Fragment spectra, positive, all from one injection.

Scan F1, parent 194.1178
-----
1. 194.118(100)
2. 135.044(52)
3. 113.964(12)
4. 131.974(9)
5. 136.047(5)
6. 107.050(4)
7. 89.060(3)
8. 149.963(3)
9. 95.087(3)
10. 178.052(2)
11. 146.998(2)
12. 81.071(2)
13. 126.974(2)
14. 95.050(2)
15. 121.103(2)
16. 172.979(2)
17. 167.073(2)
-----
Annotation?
Best ion formula, uncertain: C11H16NO2+. (p = 0.79). Elutes at 302 s.
Annotated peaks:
  107.050 = C7H7O+ (loss of C4H9NO)
  135.044 = C8H7O2+ (loss of C3H9N)
  194.118 = precursor

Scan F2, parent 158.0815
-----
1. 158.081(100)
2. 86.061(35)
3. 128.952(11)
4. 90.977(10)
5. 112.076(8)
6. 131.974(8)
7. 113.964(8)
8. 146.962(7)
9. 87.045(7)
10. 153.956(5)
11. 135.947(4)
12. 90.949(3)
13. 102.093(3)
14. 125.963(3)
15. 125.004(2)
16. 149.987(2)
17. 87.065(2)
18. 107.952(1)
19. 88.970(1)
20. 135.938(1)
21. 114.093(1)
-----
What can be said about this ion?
Best ion formula, uncertain: C7H12NO3+. May be an in-source fragment. Elutes at 302 s.

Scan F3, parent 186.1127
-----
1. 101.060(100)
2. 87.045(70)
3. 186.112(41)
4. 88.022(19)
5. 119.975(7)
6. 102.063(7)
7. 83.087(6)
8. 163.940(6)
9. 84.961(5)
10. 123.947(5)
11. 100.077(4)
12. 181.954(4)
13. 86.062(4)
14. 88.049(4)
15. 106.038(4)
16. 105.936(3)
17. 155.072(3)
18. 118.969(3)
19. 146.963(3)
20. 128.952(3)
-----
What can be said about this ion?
Composition C9H16NO3+; not identified further. A better scan would help confirm this. (p = 0.95). Elutes at 303 s.
Annotated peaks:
  87.045 = C4H7O2+ (loss of C5H9NO)
  101.060 = C5H9O2+ (loss of C4H7NO)
  186.112 = precursor

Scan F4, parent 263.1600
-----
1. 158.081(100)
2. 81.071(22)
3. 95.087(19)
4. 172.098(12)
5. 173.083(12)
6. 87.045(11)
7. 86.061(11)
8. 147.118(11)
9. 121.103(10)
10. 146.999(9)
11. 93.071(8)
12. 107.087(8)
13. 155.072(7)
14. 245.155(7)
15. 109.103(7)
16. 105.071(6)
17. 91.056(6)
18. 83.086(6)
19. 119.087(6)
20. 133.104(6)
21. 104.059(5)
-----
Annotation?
Best ion formula, uncertain: C11H23N2O5+. A better scan would help confirm this. (p = 0.78). Elutes at 303 s.
Annotated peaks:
  81.071 = C6H9+
  83.086 = C6H11+
  86.061 = C4H8NO+
  87.045 = C4H7O2+
  91.056 = C7H7+
  95.087 = C7H11+
  105.071 = C8H9+
  109.103 = C8H13+
  155.072 = C8H11O3+
  158.081 = C7H12NO3+
  172.098 = C8H14NO3+ (loss of C3H9NO2)
  173.083 = C11H11NO+•

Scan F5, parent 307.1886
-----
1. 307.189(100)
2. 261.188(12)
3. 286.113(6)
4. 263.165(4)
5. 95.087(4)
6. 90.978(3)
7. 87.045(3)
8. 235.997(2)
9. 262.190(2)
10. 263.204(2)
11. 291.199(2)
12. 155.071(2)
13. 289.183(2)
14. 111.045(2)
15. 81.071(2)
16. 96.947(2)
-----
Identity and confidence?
Best ion formula, uncertain: C16H28NaO4+. A better scan would help confirm this. Elutes at 304 s.

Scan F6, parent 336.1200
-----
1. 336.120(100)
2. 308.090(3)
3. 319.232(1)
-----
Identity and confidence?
Likely Coumarin 314, CCOC(=O)c1cc2cc3c4c(c2oc1=O)CCCN4CCC3 (C18H19NO4, [M+Na]+). This ion alone may not settle the call. (p = 0.89). Elutes at 305 s.
Annotated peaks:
  308.090 = C16H15NNaO4+ (loss of C2H4)
  336.120 = precursor

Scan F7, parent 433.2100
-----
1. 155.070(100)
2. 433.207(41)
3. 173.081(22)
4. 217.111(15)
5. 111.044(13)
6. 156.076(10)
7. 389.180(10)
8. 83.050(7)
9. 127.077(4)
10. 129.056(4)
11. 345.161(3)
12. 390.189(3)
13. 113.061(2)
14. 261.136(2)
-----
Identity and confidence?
By mass alone: 111.044 C6H7O2+, 83.050 C5H7O+. Elutes at 305 s.

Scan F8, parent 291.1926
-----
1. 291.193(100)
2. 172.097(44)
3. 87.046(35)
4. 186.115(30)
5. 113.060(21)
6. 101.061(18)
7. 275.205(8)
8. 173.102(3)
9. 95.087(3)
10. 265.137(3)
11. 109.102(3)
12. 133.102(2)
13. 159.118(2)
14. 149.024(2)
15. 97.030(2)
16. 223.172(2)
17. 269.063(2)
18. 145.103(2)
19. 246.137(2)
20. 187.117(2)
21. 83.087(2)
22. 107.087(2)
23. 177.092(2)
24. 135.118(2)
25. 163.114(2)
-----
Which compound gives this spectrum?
By mass alone: 113.060 C6H9O2+, 109.102 C8H13+, 95.087 C7H11+. Elutes at 306 s.

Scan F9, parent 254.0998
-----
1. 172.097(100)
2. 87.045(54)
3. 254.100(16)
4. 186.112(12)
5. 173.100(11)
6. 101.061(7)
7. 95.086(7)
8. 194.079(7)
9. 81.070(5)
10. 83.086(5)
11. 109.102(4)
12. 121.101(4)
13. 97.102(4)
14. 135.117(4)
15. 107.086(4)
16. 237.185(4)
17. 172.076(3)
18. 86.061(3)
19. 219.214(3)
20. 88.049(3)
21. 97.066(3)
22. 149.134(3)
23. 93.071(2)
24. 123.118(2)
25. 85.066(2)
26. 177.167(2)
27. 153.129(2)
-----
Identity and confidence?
Tentatively 2-[acetyl(2-acetyloxyethyl)amino]ethyl acetate, CC(=O)OCCN(CCOC(C)=O)C(C)=O (C10H17NO5, [M+Na]+). (p = 0.62). Elutes at 309 s.
Annotated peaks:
  81.070 = C6H9+
  83.086 = C6H11+
  87.045 = C4H7O2+
  95.086 = C7H11+
  97.102 = C7H13+
  109.102 = C8H13+
  121.101 = C9H13+
  172.097 = C8H14NO3+ (loss of C2H3NaO2)
  186.112 = C9H16NO3+ (loss of CHNaO2)
  194.079 = C8H13NNaO3+ (loss of C2H4O2)
  254.100 = precursor
Candidates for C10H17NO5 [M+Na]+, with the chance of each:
  0.62 2-[acetyl(2-acetyloxyethyl)amino]ethyl acetate, CC(=O)OCCN(CCOC(C)=O)C(C)=O
  0.38 other

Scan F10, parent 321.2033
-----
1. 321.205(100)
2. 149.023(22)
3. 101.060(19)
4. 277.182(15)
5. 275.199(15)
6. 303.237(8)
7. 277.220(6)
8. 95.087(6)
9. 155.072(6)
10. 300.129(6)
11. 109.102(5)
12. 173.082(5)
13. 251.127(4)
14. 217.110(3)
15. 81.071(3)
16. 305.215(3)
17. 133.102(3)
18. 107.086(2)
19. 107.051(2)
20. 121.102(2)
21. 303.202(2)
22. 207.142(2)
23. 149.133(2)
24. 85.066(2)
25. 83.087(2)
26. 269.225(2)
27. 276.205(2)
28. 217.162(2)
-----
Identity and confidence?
Losses from the precursor: CH2O2 to 275.199. By mass alone: 149.133 C11H17+, 121.102 C9H13+, 109.102 C8H13+, 107.086 C8H11+, 101.060 C5H9O2+, 83.087 C6H11+, 81.071 C6H9+. Elutes at 310 s.

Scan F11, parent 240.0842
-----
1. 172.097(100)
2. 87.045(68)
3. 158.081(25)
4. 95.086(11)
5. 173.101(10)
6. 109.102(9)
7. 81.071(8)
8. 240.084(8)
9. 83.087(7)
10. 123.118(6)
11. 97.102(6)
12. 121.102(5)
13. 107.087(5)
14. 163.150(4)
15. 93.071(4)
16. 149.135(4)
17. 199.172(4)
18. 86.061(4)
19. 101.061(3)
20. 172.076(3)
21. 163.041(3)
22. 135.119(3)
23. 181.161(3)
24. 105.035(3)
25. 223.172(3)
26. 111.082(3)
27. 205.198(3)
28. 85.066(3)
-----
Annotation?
By mass alone: 87.045 C4H7O2+, 81.071 C6H9+. Tentative formulas, best first: C9H15NNaO5+ (score 0.12, explains 59%). Elutes at 312 s.

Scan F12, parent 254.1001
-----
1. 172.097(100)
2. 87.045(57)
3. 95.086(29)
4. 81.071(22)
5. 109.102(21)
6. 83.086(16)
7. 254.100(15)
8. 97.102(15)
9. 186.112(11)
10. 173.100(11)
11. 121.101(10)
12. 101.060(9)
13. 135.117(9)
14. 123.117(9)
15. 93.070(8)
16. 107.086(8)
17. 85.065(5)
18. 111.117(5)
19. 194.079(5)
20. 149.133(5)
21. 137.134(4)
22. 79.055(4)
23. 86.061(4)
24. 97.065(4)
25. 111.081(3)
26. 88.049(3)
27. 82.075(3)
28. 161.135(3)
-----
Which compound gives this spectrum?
[M+Na]+ of C10H17NO5; a weak lead is 2-[acetyl(2-acetyloxyethyl)amino]ethyl acetate, CC(=O)OCCN(CCOC(C)=O)C(C)=O or something close to it. (p = 0.51). Elutes at 315 s.
Annotated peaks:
  81.071 = C6H9+
  83.086 = C6H11+
  85.065 = C5H9O+
  87.045 = C4H7O2+
  93.070 = C7H9+
  95.086 = C7H11+
  97.102 = C7H13+
  101.060 = C5H9O2+
  107.086 = C8H11+
  109.102 = C8H13+
  111.117 = C8H15+
  121.101 = C9H13+
  123.117 = C9H15+
  172.097 = C8H14NO3+ (loss of C2H3NaO2)
  186.112 = C9H16NO3+ (loss of CHNaO2)
  194.079 = C8H13NNaO3+ (loss of C2H4O2)
  254.100 = precursor
Candidates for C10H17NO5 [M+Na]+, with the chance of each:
  0.38 2-[acetyl(2-acetyloxyethyl)amino]ethyl acetate, CC(=O)OCCN(CCOC(C)=O)C(C)=O
  0.62 other

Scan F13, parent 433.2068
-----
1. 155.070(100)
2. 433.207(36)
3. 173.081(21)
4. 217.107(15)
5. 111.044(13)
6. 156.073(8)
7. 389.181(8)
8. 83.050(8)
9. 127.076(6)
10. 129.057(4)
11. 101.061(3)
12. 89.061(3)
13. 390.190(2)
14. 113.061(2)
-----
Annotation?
Tentatively 1,4,7,14,17,20-hexaoxacyclohexacosane-8,13,21,26-tetrone, O=C1CCCCC(=O)OCCOCCOC(=O)CCCCC(=O)OCCOCCO1 (C20H32O10, [M+H]+). (p = 0.67). Elutes at 317 s.
Annotated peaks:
  83.050 = C5H7O+
  111.044 = C6H7O2+
  127.076 = C7H11O2+
  155.070 = C8H11O3+
  173.081 = C8H13O4+
  217.107 = C10H17O5+
  389.181 = C18H29O9+ (loss of C2H4O)
  433.207 = precursor
Candidates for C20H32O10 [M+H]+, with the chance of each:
  0.67 1,4,7,14,17,20-hexaoxacyclohexacosane-8,13,21,26-tetrone, O=C1CCCCC(=O)OCCOCCOC(=O)CCCCC(=O)OCCOCCO1
  0.33 other

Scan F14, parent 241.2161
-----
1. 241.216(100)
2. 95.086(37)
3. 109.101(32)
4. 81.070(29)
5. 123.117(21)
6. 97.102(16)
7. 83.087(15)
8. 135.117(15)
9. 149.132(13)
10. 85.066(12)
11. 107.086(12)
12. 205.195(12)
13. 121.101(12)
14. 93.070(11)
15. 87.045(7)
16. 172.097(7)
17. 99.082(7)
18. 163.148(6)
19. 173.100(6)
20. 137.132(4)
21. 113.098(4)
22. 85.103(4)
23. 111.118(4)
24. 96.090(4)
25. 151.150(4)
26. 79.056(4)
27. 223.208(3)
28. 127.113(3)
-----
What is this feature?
Likely formula C15H28O2 ([M+H]+, ion C15H29O2+). (p = 0.87). Elutes at 318 s.
Annotated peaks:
  81.070 = C6H9+
  87.045 = C4H7O2+
  93.070 = C7H9+
  95.086 = C7H11+
  97.102 = C7H13+
  107.086 = C8H11+
  109.101 = C8H13+
  121.101 = C9H13+
  123.117 = C9H15+
  137.132 = C10H17+
  163.148 = C12H19+ (loss of C3H10O2)
  205.195 = C15H25+ (loss of 2 H2O)
  241.216 = precursor

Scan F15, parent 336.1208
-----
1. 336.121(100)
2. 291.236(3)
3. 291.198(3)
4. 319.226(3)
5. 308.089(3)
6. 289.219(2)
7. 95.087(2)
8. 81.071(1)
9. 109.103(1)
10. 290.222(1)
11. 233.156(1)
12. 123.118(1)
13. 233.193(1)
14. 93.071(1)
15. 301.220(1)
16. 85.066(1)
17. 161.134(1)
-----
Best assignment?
Composition C18H19NNaO4+; not identified further. This ion alone may not settle the call. Elutes at 323 s.

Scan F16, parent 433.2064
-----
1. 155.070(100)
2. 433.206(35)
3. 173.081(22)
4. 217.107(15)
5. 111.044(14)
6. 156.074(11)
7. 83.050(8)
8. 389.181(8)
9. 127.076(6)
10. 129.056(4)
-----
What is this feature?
Tentatively 1,4,7,14,17,20-hexaoxacyclohexacosane-8,13,21,26-tetrone, O=C1CCCCC(=O)OCCOCCOC(=O)CCCCC(=O)OCCOCCO1 (C20H32O10, [M+H]+). Class: Carboxylic acids and derivatives. (p = 0.67). Elutes at 327 s.
Annotated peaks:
  83.050 = C5H7O+
  111.044 = C6H7O2+
  127.076 = C7H11O2+
  155.070 = C8H11O3+
  173.081 = C8H13O4+
  217.107 = C10H17O5+
  389.181 = C18H29O9+ (loss of C2H4O)
  433.206 = precursor
Candidates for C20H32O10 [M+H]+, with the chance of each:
  0.67 1,4,7,14,17,20-hexaoxacyclohexacosane-8,13,21,26-tetrone, O=C1CCCCC(=O)OCCOCCOC(=O)CCCCC(=O)OCCOCCO1
  0.33 other

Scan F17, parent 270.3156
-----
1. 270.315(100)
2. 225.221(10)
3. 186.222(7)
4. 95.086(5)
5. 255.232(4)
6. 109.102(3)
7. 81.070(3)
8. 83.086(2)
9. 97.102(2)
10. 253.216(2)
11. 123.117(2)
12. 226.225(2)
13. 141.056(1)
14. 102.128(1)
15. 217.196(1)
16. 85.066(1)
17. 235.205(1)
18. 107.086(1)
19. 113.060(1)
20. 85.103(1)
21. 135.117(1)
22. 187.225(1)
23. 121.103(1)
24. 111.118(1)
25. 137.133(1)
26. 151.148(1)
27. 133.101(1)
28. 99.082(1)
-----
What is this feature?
Composition C18H40N+; not identified further. Elutes at 328 s.

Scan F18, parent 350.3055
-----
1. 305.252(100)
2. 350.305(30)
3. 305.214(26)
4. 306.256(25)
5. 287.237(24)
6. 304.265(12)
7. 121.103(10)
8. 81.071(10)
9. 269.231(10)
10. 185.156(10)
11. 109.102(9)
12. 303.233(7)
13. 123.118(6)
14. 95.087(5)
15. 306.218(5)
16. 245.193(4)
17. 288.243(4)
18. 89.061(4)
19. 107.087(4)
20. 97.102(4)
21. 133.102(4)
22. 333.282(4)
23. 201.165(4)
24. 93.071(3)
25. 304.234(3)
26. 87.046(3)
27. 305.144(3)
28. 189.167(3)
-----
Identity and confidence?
Likely formula C22H36O2 ([M+NH4]+, ion C22H40NO2+). Elutes at 330 s.

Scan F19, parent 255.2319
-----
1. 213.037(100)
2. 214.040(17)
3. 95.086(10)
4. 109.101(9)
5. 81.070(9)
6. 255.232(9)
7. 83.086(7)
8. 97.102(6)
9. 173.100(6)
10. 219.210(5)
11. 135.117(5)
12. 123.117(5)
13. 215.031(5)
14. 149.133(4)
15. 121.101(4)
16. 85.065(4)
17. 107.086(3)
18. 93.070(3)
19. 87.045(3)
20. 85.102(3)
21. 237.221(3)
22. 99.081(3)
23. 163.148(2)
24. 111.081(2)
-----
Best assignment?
Composition C16H31O2+; not identified further. Elutes at 331 s.

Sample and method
Acquired on: Q-Exactive
Method: Q-Exactive LC-MS/MS
Run type: pooled QC
Project: 3D-Maize I
